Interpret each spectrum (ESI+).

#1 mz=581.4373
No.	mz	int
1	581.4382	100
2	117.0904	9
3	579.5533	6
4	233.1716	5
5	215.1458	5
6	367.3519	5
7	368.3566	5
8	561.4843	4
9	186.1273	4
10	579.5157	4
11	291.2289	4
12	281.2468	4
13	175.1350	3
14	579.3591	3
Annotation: Best ion formula, uncertain: C32H62NaO7+. This scan alone may not settle the call. RT = 9.2 min

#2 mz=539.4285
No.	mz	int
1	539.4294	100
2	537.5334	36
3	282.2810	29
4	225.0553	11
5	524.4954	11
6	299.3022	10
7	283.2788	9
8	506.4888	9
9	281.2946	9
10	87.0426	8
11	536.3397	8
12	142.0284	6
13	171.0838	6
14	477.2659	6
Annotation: Best ion formula, uncertain: C30H60NaO6+. Another ion of the same compound would help confirm this. RT = 9.2 min

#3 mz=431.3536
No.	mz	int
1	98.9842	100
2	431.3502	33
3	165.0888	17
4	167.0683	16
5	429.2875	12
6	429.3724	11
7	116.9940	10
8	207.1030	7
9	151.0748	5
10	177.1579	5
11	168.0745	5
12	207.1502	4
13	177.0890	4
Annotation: Best ion formula, uncertain: C28H47O3+. This scan alone may not settle the call. Some main peaks are unassigned, so the spectrum may be mixed. RT = 9.2 min

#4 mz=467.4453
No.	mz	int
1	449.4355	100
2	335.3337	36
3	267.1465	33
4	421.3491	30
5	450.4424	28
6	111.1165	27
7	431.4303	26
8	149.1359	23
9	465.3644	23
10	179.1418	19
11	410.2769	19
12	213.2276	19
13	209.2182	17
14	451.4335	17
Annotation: Composition C30H59O3+; not identified further. RT = 9.2 min

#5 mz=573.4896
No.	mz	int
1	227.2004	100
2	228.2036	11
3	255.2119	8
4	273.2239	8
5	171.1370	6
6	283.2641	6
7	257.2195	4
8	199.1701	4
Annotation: Best ion formula, uncertain: C37H65O4+. This scan alone may not settle the call. (p = 0.81). RT = 9.2 min.
Peak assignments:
- m/z 171.1370 C10H19O2+
- m/z 227.2004 C14H27O2+
- m/z 283.2641 C18H35O2+

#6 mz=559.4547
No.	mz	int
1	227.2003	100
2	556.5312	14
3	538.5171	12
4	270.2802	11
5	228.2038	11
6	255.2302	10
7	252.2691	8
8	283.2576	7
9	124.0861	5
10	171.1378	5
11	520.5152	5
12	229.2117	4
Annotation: Best ion formula, uncertain: C32H63O7+. This scan alone may not settle the call. (p = 0.88). RT = 9.3 min.
Peak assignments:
- m/z 171.1378 C10H19O2+
- m/z 227.2003 C14H27O2+
- m/z 255.2302 C16H31O2+
Possible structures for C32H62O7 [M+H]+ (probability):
- CCCCCCCCCCCC(=O)OCCOCCOCCOCCOC(=O)CCCCCCCCCCC, p=16%
- other, p=84%

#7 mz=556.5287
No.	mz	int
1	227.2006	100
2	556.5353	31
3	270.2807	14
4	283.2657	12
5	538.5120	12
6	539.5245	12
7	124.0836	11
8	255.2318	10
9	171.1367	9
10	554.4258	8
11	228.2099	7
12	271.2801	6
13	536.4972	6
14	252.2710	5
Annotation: Composition C34H70NO4+; not identified further. This scan alone may not settle the call. (p = 0.92). RT = 9.3 min.
Peak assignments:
- m/z 171.1367 C10H19O2+
- m/z 227.2006 C14H27O2+
- m/z 255.2318 C16H31O2+

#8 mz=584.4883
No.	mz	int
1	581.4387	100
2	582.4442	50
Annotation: Composition C34H66NO6+; not identified further. This scan alone may not settle the call. Some main peaks are unassigned, so the spectrum may be mixed. RT = 9.3 min

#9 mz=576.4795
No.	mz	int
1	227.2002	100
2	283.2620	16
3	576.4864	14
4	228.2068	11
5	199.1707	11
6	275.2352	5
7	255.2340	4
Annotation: Ion C32H66NO7+, likely [M+NH4]+ of C32H62O7; structure open. (p = 0.74). RT = 9.3 min.
Peak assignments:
- m/z 227.2002 C14H27O2+
- m/z 275.2352 C19H31O+
- m/z 283.2620 C18H35O2+
- m/z 576.4864 C32H66NO7+ precursor
Possible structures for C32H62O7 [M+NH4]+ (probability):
- CCCCCCCCCCCC(=O)OCCOCCOCCOCCOC(=O)CCCCCCCCCCC, p=30%
- other, p=70%

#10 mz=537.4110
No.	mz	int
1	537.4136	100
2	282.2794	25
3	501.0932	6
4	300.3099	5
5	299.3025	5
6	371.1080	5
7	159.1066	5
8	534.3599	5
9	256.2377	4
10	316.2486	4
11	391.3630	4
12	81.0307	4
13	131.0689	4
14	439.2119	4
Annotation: Best ion formula, uncertain: C30H58NaO6+. Another ion of the same compound would help confirm this. RT = 9.3 min

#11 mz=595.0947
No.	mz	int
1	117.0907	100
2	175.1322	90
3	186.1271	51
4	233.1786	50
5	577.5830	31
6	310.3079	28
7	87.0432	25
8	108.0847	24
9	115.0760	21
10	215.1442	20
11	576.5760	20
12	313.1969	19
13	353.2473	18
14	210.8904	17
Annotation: By mass alone: 115.0760 C6H11O2+, 87.0432 C4H7O2+. RT = 9.3 min

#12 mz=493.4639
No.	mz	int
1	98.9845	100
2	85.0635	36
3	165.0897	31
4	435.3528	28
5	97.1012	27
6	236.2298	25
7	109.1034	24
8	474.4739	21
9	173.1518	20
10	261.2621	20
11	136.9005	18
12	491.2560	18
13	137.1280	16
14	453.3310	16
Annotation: By mass alone: 97.1012 C7H13+. RT = 9.3 min

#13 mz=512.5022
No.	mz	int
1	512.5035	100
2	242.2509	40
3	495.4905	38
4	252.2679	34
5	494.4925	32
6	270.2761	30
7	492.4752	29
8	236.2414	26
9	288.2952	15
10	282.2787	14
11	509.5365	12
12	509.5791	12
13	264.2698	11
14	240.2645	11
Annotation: Best ion formula, uncertain: C32H66NO3+. RT = 9.4 min

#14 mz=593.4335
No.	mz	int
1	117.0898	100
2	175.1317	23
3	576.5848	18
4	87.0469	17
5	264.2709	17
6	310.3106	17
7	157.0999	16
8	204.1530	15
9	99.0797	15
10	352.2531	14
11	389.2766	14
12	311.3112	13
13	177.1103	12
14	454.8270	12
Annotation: A weak lead: HexCer 24:1;O3, C30H57NO9, [M+NH4]+. This scan alone may not settle the call. (p = 0.67). RT = 9.4 min.
Peak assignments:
- m/z 99.0797 C6H11O+
- m/z 117.0898 C6H13O2+
- m/z 157.0999 C12H13+
- m/z 175.1317 C9H19O3+
- m/z 310.3106 C20H40NO+

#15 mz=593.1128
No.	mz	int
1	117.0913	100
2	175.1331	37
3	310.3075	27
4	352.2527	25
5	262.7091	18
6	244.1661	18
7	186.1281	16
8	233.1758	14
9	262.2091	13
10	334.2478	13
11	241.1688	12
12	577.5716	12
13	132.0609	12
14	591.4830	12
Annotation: By mass alone: 117.0913 C6H13O2+. RT = 9.4 min

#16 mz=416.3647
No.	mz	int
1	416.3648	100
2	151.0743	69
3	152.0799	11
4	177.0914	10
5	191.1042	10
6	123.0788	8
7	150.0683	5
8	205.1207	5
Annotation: Ranked ion formulas (unconfirmed): C24H51NO2P+ (score 0.10, explains 44%). RT = 9.4 min

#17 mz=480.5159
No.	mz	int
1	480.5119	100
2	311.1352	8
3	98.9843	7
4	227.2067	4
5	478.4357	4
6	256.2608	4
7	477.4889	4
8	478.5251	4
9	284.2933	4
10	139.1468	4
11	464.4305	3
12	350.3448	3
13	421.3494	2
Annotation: Best ion formula, uncertain: C32H66NO+. This scan alone may not settle the call. RT = 9.5 min

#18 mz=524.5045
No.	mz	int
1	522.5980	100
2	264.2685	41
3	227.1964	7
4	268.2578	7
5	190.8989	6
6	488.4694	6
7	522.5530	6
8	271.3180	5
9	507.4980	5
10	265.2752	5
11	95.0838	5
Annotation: Composition C33H66NO3+; not identified further. This scan alone may not settle the call. Some main peaks are unassigned, so the spectrum may be mixed. RT = 9.5 min

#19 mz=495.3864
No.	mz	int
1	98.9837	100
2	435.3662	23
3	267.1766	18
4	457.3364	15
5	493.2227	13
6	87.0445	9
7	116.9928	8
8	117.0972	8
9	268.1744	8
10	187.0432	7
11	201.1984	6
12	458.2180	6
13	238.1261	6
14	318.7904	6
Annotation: Losses from the precursor: C2H4O2 to 435.3662. By mass alone: 87.0445 C4H7O2+. RT = 9.5 min

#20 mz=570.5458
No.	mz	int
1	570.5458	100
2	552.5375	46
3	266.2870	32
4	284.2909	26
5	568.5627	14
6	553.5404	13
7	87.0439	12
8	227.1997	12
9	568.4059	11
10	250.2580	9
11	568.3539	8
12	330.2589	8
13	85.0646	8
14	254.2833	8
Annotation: Composition C35H72NO4+; not identified further. RT = 9.6 min

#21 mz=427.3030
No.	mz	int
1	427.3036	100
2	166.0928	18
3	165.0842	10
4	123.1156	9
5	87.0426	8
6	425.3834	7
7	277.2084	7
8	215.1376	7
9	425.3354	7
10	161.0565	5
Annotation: Best ion formula, uncertain: C22H44NaO6+. This scan alone may not settle the call. RT = 9.6 min

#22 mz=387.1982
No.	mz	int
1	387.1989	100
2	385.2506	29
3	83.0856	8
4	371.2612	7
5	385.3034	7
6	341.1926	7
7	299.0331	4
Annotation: Losses from the precursor: CH2O2 to 341.1926. By mass alone: 83.0856 C6H11+. RT = 9.7 min

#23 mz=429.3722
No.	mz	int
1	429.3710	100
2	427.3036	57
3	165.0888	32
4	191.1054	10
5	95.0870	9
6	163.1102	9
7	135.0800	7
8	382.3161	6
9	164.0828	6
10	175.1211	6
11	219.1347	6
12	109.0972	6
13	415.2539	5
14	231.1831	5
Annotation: Best ion formula, uncertain: C29H49O2+. RT = 9.7 min

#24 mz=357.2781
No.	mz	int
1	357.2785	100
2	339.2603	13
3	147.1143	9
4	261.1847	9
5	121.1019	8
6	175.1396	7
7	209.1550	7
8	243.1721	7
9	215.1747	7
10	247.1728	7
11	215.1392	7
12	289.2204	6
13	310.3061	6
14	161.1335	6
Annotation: Composition C24H37O2+; not identified further. RT = 9.7 min

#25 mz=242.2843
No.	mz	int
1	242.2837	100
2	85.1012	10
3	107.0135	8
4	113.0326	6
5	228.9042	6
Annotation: Composition C16H36N+; not identified further. RT = 9.8 min

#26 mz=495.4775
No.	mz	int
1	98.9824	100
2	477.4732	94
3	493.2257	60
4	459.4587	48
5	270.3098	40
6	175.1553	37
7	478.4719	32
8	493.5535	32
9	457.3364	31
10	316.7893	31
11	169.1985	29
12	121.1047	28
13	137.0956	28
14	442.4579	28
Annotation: Best ion formula, uncertain: C32H63O3+. This scan alone may not settle the call. RT = 9.8 min

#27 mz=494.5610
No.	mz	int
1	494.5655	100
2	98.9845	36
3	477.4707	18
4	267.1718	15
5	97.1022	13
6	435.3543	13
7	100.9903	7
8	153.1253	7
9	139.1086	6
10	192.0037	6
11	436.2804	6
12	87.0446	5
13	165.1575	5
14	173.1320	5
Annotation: By mass alone: 173.1320 C13H17+, 87.0446 C4H7O2+. RT = 9.8 min

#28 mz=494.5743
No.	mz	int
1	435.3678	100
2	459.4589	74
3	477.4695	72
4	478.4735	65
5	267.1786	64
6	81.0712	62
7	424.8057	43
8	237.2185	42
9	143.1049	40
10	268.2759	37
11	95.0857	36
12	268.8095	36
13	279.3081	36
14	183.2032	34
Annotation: By mass alone: 95.0857 C7H11+. RT = 9.8 min

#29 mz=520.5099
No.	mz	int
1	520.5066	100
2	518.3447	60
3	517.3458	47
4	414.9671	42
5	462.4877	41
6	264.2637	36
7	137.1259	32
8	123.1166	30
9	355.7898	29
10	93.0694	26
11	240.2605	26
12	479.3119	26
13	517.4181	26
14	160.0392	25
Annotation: Composition C34H66NO2+; not identified further. This scan alone may not settle the call. Some main peaks are unassigned, so the spectrum may be mixed. RT = 9.9 min

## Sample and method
Sample origin: Homo sapiens
Instrument: maXis
Study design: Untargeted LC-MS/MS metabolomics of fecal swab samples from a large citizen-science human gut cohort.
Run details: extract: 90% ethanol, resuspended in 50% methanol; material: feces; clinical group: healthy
Data set: AmericanGut3K dataset
